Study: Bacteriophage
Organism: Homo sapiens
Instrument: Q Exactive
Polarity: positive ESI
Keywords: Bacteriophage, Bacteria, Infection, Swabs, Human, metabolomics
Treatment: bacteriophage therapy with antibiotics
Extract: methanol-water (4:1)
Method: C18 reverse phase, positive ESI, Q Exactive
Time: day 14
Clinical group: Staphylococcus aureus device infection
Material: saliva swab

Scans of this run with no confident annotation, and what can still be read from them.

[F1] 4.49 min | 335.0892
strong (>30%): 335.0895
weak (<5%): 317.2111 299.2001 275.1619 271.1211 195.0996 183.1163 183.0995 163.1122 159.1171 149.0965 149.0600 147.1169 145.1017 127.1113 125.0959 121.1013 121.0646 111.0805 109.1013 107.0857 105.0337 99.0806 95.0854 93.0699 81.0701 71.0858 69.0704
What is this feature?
Low-mass fragments fit 163.1122 C11H15O+, 149.0965 C10H13O+, 147.1169 C11H15+, 145.1017 C11H13+, 125.0959 C8H13O+, 121.1013 C9H13+, 121.0646 C8H9O+, 111.0805 C7H11O+, 109.1013 C8H13+, 107.0857 C8H11+, 99.0806 C6H11O+, 95.0854 C7H11+, 93.0699 C7H9+, 81.0701 C6H9+, 71.0858 C5H11+, 69.0704 C5H9+.

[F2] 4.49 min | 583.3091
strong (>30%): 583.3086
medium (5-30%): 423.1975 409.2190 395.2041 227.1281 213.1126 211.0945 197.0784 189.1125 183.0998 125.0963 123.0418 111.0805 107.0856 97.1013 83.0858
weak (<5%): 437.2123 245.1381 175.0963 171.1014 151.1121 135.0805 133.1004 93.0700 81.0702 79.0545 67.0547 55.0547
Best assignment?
Best ion formula, uncertain: C28H48NaO11+.
Peak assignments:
  583.3086 = C28H48NaO11+ precursor
  409.2190 = C20H34NaO7+ loss of C8H14O4
  395.2041 = C19H32NaO7+ loss of C9H16O4
  245.1381 = C12H21O5+
  227.1281 = C12H19O4+
  213.1126 = C11H17O4+
  211.0945 = C9H16NaO4+
  197.0784 = C8H14NaO4+
  189.1125 = C9H17O4+
  183.0998 = C8H16NaO3+
  175.0963 = C8H15O4+
  171.1014 = C9H15O3+
  151.1121 = C10H15O+
  135.0805 = C9H11O+
  133.1004 = C10H13+
  125.0963 = C8H13O+
  123.0418 = C5H8NaO2+
  111.0805 = C7H11O+
  107.0856 = C8H11+
  97.1013 = C7H13+
  93.0700 = C7H9+
  83.0858 = C6H11+
  81.0702 = C6H9+
  79.0545 = C6H7+
  67.0547 = C5H7+
  55.0547 = C4H7+

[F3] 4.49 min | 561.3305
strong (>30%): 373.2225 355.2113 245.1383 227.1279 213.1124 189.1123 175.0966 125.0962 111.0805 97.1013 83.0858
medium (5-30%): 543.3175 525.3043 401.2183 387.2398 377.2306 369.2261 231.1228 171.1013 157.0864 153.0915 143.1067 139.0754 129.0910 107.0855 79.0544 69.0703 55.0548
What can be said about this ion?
Candidate ion formulas, none certain: C32H46N2NaO5+ 0.13. Low-mass fragments fit 171.1013 C9H15O3+, 157.0864 C8H13O3+, 153.0915 C9H13O2+, 143.1067 C8H15O2+, 129.0910 C7H13O2+, 125.0962 C8H13O+, 111.0805 C7H11O+, 107.0855 C8H11+, 97.1013 C7H13+, 83.0858 C6H11+, 79.0544 C6H7+, 69.0703 C5H9+.

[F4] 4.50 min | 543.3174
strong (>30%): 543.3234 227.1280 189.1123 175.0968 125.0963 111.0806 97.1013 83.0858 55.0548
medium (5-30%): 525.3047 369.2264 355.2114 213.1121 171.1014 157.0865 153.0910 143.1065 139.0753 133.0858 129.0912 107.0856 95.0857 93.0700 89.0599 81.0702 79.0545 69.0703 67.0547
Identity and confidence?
Best ion formula, uncertain: C28H47O10+. A better scan would help confirm this.
Peak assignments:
  543.3234 = C28H47O10+ precursor
  369.2264 = C20H33O6+ loss of C8H14O4
  355.2114 = C19H31O6+ loss of C9H16O4
  227.1280 = C12H19O4+
  213.1121 = C11H17O4+
  189.1123 = C9H17O4+
  175.0968 = C8H15O4+
  171.1014 = C9H15O3+
  157.0865 = C8H13O3+
  153.0910 = C9H13O2+
  143.1065 = C8H15O2+
  139.0753 = C8H11O2+
  133.0858 = C6H13O3+
  129.0912 = C7H13O2+
  125.0963 = C8H13O+
  111.0806 = C7H11O+
  107.0856 = C8H11+
  97.1013 = C7H13+
  95.0857 = C7H11+
  93.0700 = C7H9+
  89.0599 = C4H9O2+
  83.0858 = C6H11+
  81.0702 = C6H9+
  79.0545 = C6H7+
  69.0703 = C5H9+
  67.0547 = C5H7+
  55.0548 = C4H7+

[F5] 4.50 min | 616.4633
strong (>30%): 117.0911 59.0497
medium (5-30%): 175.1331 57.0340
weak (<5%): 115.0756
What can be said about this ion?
Likely PPG (10), CC(O)COC(C)COC(C)COC(C)COC(C)COC(C)COC(C)COC(C)COC(C)COC(C)CO (C30H62O11, [M+NH4]+). Class: Organooxygen compounds.
Peak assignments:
  175.1331 = C9H19O3+
  117.0911 = C6H13O2+
  115.0756 = C6H11O2+
  59.0497 = C3H7O+
  57.0340 = C3H5O+
Ranked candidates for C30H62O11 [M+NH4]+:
  PPG (10), CC(O)COC(C)COC(C)COC(C)COC(C)COC(C)COC(C)COC(C)COC(C)COC(C)CO, p=81%
  CC(O)COC(C)COC(C)COC(C)COC(C)COCC(C)OCC(C)OCC(C)OCC(C)OCC(C)O, p=6%
  not listed, p=13%

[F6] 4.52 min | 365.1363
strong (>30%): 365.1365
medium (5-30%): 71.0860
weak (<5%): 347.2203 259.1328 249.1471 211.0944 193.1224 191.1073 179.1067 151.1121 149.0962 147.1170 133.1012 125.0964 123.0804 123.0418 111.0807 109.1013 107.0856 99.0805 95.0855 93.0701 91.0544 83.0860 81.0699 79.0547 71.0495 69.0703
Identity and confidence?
Best ion formula, uncertain: C20H22NaO5+. A better scan would help confirm this.
Peak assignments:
  365.1365 = C20H22NaO5+ precursor
  259.1328 = C16H19O3+ loss of C4H3NaO2
  211.0944 = C9H16NaO4+ loss of C11H6O
  193.1224 = C12H17O2+ loss of C8H5NaO3
  191.1073 = C12H15O2+ loss of C8H7NaO3
  179.1067 = C11H15O2+ loss of C9H7NaO3
  151.1121 = C10H15O+
  149.0962 = C10H13O+
  147.1170 = C11H15+
  133.1012 = C10H13+
  125.0964 = C8H13O+
  123.0804 = C8H11O+
  123.0418 = C5H8NaO2+
  111.0807 = C7H11O+
  109.1013 = C8H13+
  107.0856 = C8H11+
  99.0805 = C6H11O+
  95.0855 = C7H11+
  93.0701 = C7H9+
  91.0544 = C7H7+
  83.0860 = C6H11+
  81.0699 = C6H9+
  79.0547 = C6H7+
  71.0860 = C5H11+
  71.0495 = C4H7O+
  69.0703 = C5H9+

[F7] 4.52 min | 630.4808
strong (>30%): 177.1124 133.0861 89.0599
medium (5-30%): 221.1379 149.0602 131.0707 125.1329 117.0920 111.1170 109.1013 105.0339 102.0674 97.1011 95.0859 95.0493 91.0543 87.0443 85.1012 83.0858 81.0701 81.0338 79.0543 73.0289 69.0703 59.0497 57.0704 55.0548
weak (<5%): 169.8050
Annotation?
[M+NH4]+ of C31H64O11; a weak lead is CCCCCCCCCCCOCCOCCOCCOCCOCCOCCOCCOCCOCCOCCO or something close to it.
Peak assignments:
  221.1379 = C10H21O5+
  177.1124 = C8H17O4+
  149.0602 = C9H9O2+
  133.0861 = C6H13O3+
  131.0707 = C6H11O3+
  125.1329 = C9H17+
  117.0920 = C6H13O2+
  111.1170 = C8H15+
  109.1013 = C8H13+
  105.0339 = C7H5O+
  97.1011 = C7H13+
  95.0859 = C7H11+
  95.0493 = C6H7O+
  91.0543 = C7H7+
  89.0599 = C4H9O2+
  87.0443 = C4H7O2+
  85.1012 = C6H13+
  83.0858 = C6H11+
  81.0701 = C6H9+
  81.0338 = C5H5O+
  79.0543 = C6H7+
  73.0289 = C3H5O2+
  69.0703 = C5H9+
  59.0497 = C3H7O+
  57.0704 = C4H9+
  55.0548 = C4H7+
Ranked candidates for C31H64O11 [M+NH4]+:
  CCCCCCCCCCCC(O)COCCOCCOCCOCCOCCOCCOCCOCCOCCO (in silico), p=7%
  CCCCCCCCCCCOCCOCCOCCOCCOCCOCCOCCOCCOCCOCCO, p=3%
  not listed, p=90%

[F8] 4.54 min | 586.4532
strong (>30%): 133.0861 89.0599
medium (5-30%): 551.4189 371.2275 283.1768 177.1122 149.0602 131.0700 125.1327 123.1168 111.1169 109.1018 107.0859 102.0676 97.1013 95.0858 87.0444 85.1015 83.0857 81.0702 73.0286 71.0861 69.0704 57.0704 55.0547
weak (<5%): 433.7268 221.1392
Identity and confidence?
[M+NH4]+ of C29H60O10; a weak lead is CCCCCCCCCCCOCCOCCOCCOCCOCCOCCOCCOCCOCCO or something close to it.
Peak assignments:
  371.2275 = C16H35O9+
  221.1392 = C10H21O5+
  177.1122 = C8H17O4+
  149.0602 = C9H9O2+
  133.0861 = C6H13O3+
  131.0700 = C6H11O3+
  125.1327 = C9H17+
  123.1168 = C9H15+
  111.1169 = C8H15+
  109.1018 = C8H13+
  107.0859 = C8H11+
  97.1013 = C7H13+
  95.0858 = C7H11+
  89.0599 = C4H9O2+
  87.0444 = C4H7O2+
  85.1015 = C6H13+
  83.0857 = C6H11+
  81.0702 = C6H9+
  73.0286 = C3H5O2+
  71.0861 = C5H11+
  69.0704 = C5H9+
  57.0704 = C4H9+
  55.0547 = C4H7+
Ranked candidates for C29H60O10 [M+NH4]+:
  CCCCCCCCCCCC(O)COCCOCCOCCOCCOCCOCCOCCOCCO (in silico), p=11%
  CCCCCCCCCCCOCCOCCOCCOCCOCCOCCOCCOCCOCCO, p=5%
  not listed, p=84%

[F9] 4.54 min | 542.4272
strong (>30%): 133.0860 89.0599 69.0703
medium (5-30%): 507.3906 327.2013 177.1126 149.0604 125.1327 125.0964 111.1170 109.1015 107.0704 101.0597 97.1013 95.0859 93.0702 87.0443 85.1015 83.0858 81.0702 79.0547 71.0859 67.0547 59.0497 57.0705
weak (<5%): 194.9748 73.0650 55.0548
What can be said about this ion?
C27H60NO9+; most likely C27H56O9 as [M+NH4]+. No structure assigned. Class: Organooxygen compounds.
Peak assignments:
  507.3906 = C27H55O8+ loss of H2O + NH3
  327.2013 = C14H31O8+
  177.1126 = C8H17O4+
  149.0604 = C9H9O2+
  133.0860 = C6H13O3+
  125.1327 = C9H17+
  125.0964 = C8H13O+
  111.1170 = C8H15+
  109.1015 = C8H13+
  107.0704 = C4H11O3+
  101.0597 = C5H9O2+
  97.1013 = C7H13+
  95.0859 = C7H11+
  93.0702 = C7H9+
  89.0599 = C4H9O2+
  87.0443 = C4H7O2+
  85.1015 = C6H13+
  83.0858 = C6H11+
  81.0702 = C6H9+
  79.0547 = C6H7+
  73.0650 = C4H9O+
  71.0859 = C5H11+
  69.0703 = C5H9+
  67.0547 = C5H7+
  59.0497 = C3H7O+
  57.0705 = C4H9+
  55.0548 = C4H7+
Ranked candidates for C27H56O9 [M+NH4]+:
  CCCCCCCCCCCC(O)COCCOCCOCCOCCOCCOCCOCCO (in silico), p=9%
  CCCCCCCCCCCCOCOCCOCCOCCOCCOCCOCCOCCO, p=5%
  not listed, p=86%

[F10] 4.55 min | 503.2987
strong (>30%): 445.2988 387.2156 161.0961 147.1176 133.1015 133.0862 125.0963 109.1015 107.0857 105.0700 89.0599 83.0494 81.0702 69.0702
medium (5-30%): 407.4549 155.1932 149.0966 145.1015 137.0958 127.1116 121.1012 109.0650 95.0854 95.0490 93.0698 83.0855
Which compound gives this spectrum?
Best ion formula, uncertain: C27H44NaO7+. A better scan would help confirm this.
Peak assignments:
  387.2156 = C21H32NaO5+ loss of C6H12O2
  161.0961 = C11H13O+
  149.0966 = C10H13O+
  147.1176 = C11H15+
  145.1015 = C11H13+
  137.0958 = C9H13O+
  133.1015 = C10H13+
  127.1116 = C8H15O+
  125.0963 = C8H13O+
  121.1012 = C9H13+
  109.1015 = C8H13+
  109.0650 = C7H9O+
  107.0857 = C8H11+
  105.0700 = C8H9+
  95.0854 = C7H11+
  95.0490 = C6H7O+
  93.0698 = C7H9+
  83.0855 = C6H11+
  83.0494 = C5H7O+
  81.0702 = C6H9+
  69.0702 = C5H9+

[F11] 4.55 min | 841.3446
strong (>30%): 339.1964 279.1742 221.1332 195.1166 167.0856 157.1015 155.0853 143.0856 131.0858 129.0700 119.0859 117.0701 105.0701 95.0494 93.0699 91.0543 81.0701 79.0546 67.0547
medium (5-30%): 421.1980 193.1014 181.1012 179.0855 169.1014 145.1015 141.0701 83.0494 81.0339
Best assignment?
Low-mass fragments fit 169.1014 C13H13+, 157.1015 C12H13+, 155.0853 C12H11+, 145.1015 C11H13+, 143.0856 C11H11+, 141.0701 C11H9+, 131.0858 C10H11+, 129.0700 C10H9+, 119.0859 C9H11+, 117.0701 C9H9+, 105.0701 C8H9+, 95.0494 C6H7O+, 93.0699 C7H9+, 91.0543 C7H7+, 83.0494 C5H7O+, 81.0701 C6H9+, 81.0339 C5H5O+, 79.0546 C6H7+, 67.0547 C5H7+. Commonly read as 91.0543 (benzyl or tropylium), though other structures fit.

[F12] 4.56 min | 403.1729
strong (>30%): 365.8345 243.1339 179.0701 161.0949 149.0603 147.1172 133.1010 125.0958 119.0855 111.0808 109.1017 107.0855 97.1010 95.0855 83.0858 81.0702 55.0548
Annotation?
Best ion formula, uncertain: C20H28NaO7+.
Peak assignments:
  179.0701 = C10H11O3+
  149.0603 = C9H9O2+
  147.1172 = C11H15+
  133.1010 = C10H13+
  125.0958 = C8H13O+
  119.0855 = C9H11+
  111.0808 = C7H11O+
  109.1017 = C8H13+
  107.0855 = C8H11+
  97.1010 = C7H13+
  95.0855 = C7H11+
  83.0858 = C6H11+
  81.0702 = C6H9+
  55.0548 = C4H7+

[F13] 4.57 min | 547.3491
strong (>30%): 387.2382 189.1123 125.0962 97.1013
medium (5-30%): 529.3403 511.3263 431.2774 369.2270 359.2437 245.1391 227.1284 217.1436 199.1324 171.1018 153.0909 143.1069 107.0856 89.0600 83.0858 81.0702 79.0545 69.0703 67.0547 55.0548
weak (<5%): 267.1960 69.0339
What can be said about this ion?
C28H51O10+; most likely C28H50O10 as [M+H]+. No structure assigned.
Peak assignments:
  511.3263 = C28H47O8+ loss of 2 H2O
  387.2382 = C20H35O7+ loss of C8H16O3
  369.2270 = C20H33O6+ loss of C8H18O4
  359.2437 = C19H35O6+ loss of C9H16O4
  267.1960 = C16H27O3+
  245.1391 = C12H21O5+
  227.1284 = C12H19O4+
  217.1436 = C11H21O4+
  199.1324 = C11H19O3+
  189.1123 = C9H17O4+
  171.1018 = C9H15O3+
  153.0909 = C9H13O2+
  143.1069 = C8H15O2+
  125.0962 = C8H13O+
  107.0856 = C8H11+
  97.1013 = C7H13+
  89.0600 = C4H9O2+
  83.0858 = C6H11+
  81.0702 = C6H9+
  79.0545 = C6H7+
  69.0703 = C5H9+
  69.0339 = C4H5O+
  67.0547 = C5H7+
  55.0548 = C4H7+

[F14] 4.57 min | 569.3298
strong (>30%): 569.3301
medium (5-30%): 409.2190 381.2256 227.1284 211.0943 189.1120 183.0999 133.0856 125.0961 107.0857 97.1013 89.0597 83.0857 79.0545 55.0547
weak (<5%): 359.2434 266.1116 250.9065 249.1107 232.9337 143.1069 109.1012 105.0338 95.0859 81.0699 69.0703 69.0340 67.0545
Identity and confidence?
Best ion formula, uncertain: C28H50NaO10+.
Peak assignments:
  569.3301 = C28H50NaO10+ precursor
  409.2190 = C20H34NaO7+ loss of C8H16O3
  381.2256 = C19H34NaO6+ loss of C9H16O4
  359.2434 = C19H35O6+
  249.1107 = C12H18NaO4+
  227.1284 = C12H19O4+
  211.0943 = C9H16NaO4+
  189.1120 = C9H17O4+
  183.0999 = C8H16NaO3+
  143.1069 = C8H15O2+
  133.0856 = C6H13O3+
  125.0961 = C8H13O+
  109.1012 = C8H13+
  107.0857 = C8H11+
  105.0338 = C7H5O+
  97.1013 = C7H13+
  95.0859 = C7H11+
  89.0597 = C4H9O2+
  83.0857 = C6H11+
  81.0699 = C6H9+
  79.0545 = C6H7+
  69.0703 = C5H9+
  69.0340 = C4H5O+
  67.0545 = C5H7+
  55.0547 = C4H7+

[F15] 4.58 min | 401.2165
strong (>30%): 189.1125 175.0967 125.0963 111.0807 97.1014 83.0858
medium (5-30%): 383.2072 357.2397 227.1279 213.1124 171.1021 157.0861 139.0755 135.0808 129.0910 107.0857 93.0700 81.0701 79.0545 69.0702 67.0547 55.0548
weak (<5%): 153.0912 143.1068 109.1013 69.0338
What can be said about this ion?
Candidate ion formulas, none certain: C20H33O8+ 0.78. If C20H33O8+: fragments: 383.2072 C20H31O7+, 227.1279 C12H19O4+, 213.1124 C11H17O4+, 189.1125 C9H17O4+, 175.0967 C8H15O4+, 171.1021 C9H15O3+, 157.0861 C8H13O3+, 153.0912 C9H13O2+, 143.1068 C8H15O2+, 139.0755 C8H11O2+, 135.0808 C9H11O+, 129.0910 C7H13O2+, 125.0963 C8H13O+, 111.0807 C7H11O+, 109.1013 C8H13+, 107.0857 C8H11+, 97.1014 C7H13+, 93.0700 C7H9+, 83.0858 C6H11+, 81.0701 C6H9+, 79.0545 C6H7+, 69.0702 C5H9+, 69.0338 C4H5O+, 67.0547 C5H7+, 55.0548 C4H7+.

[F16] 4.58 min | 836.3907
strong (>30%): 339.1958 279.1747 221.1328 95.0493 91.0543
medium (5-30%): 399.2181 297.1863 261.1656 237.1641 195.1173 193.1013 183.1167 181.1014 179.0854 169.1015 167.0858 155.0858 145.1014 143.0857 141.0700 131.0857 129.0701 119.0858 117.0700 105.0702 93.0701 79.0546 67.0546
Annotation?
Low-mass fragments fit 169.1015 C13H13+, 155.0858 C12H11+, 145.1014 C11H13+, 143.0857 C11H11+, 141.0700 C11H9+, 131.0857 C10H11+, 129.0701 C10H9+, 119.0858 C9H11+, 117.0700 C9H9+, 105.0702 C8H9+, 95.0493 C6H7O+, 93.0701 C7H9+, 91.0543 C7H7+, 79.0546 C6H7+, 67.0546 C5H7+. Commonly read as 91.0543 (benzyl or tropylium), though other structures fit.

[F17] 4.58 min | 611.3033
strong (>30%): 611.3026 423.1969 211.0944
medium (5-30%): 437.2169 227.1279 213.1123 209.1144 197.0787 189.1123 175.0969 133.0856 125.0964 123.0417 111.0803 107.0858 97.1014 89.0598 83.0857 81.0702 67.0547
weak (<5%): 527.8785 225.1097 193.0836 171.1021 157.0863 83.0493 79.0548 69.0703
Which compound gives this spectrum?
Best ion formula, uncertain: C29H48NaO12+.
Peak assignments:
  611.3026 = C29H48NaO12+ precursor
  437.2169 = C23H33O8+ loss of C6H15NaO4
  227.1279 = C12H19O4+
  225.1097 = C10H18NaO4+
  213.1123 = C11H17O4+
  211.0944 = C9H16NaO4+
  209.1144 = C10H18NaO3+
  197.0787 = C8H14NaO4+
  193.0836 = C9H14NaO3+
  189.1123 = C9H17O4+
  175.0969 = C8H15O4+
  171.1021 = C9H15O3+
  157.0863 = C8H13O3+
  133.0856 = C6H13O3+
  125.0964 = C8H13O+
  123.0417 = C5H8NaO2+
  111.0803 = C7H11O+
  107.0858 = C8H11+
  97.1014 = C7H13+
  89.0598 = C4H9O2+
  83.0857 = C6H11+
  83.0493 = C5H7O+
  81.0702 = C6H9+
  79.0548 = C6H7+
  69.0703 = C5H9+
  67.0547 = C5H7+

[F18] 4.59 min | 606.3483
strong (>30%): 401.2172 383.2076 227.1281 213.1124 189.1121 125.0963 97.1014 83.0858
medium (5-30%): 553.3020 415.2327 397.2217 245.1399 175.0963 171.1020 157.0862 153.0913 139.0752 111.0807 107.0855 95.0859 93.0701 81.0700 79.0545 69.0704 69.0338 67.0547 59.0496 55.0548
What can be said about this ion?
Best ion formula, uncertain: C29H52NO12+.
Peak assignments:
  553.3020 = C29H45O10+ loss of 2 H2O + NH3
  415.2327 = C21H35O8+ loss of C8H17NO4
  401.2172 = C20H33O8+
  397.2217 = C21H33O7+
  383.2076 = C20H31O7+
  227.1281 = C12H19O4+
  213.1124 = C11H17O4+
  189.1121 = C9H17O4+
  175.0963 = C8H15O4+
  171.1020 = C9H15O3+
  157.0862 = C8H13O3+
  153.0913 = C9H13O2+
  139.0752 = C8H11O2+
  125.0963 = C8H13O+
  111.0807 = C7H11O+
  107.0855 = C8H11+
  97.1014 = C7H13+
  95.0859 = C7H11+
  93.0701 = C7H9+
  83.0858 = C6H11+
  81.0700 = C6H9+
  79.0545 = C6H7+
  69.0704 = C5H9+
  69.0338 = C4H5O+
  67.0547 = C5H7+
  59.0496 = C3H7O+
  55.0548 = C4H7+

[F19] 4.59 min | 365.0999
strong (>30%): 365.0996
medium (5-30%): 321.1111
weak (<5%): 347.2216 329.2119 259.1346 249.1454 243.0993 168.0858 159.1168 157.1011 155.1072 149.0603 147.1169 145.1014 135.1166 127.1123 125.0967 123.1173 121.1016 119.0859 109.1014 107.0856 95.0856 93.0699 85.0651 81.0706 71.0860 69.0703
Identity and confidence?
Best ion formula, uncertain: C19H18NaO6+.
Peak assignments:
  365.0996 = C19H18NaO6+ precursor
  321.1111 = C18H18NaO4+ loss of CO2
  159.1168 = C12H15+
  157.1011 = C12H13+
  149.0603 = C9H9O2+
  147.1169 = C11H15+
  145.1014 = C11H13+
  125.0967 = C8H13O+
  121.1016 = C9H13+
  119.0859 = C9H11+
  109.1014 = C8H13+
  107.0856 = C8H11+
  95.0856 = C7H11+
  93.0699 = C7H9+
  85.0651 = C5H9O+
  81.0706 = C6H9+
  71.0860 = C5H11+
  69.0703 = C5H9+
